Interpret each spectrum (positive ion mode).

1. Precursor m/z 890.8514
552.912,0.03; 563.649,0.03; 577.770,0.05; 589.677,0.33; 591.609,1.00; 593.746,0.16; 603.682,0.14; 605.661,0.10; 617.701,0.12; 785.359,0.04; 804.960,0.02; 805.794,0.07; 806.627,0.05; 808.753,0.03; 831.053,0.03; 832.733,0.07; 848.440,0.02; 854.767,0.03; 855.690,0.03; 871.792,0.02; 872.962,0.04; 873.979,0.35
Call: Best ion formula, uncertain: C57H112NO5+. Observed at 29.1 min.
Assigned peaks: m/z 591.609 C40H79O2+; m/z 603.682 C43H87+; m/z 605.661 C42H85O+

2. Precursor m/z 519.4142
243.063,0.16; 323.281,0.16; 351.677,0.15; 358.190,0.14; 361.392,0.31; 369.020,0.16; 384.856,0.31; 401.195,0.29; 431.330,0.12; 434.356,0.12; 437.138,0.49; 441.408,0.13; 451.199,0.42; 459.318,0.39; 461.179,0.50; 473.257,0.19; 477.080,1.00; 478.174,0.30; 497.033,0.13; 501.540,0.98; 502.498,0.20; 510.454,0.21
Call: Best ion formula, uncertain: C31H55N2O4+. This ion alone may not settle the call. Much of the strong signal is not assigned to this ion. Observed at 29.8 min.

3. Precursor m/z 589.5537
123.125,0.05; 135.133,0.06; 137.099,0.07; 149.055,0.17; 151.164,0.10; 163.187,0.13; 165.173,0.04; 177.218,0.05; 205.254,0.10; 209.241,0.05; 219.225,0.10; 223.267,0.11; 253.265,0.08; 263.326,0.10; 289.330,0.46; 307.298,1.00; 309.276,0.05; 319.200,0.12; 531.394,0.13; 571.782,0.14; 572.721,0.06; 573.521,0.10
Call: Best ion formula, uncertain: C39H73O3+. Much of the strong signal is not assigned to this ion. Observed at 28.7 min.

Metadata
Source: Homo sapiens
Acquired on: LTQ Velos ETD
Sample: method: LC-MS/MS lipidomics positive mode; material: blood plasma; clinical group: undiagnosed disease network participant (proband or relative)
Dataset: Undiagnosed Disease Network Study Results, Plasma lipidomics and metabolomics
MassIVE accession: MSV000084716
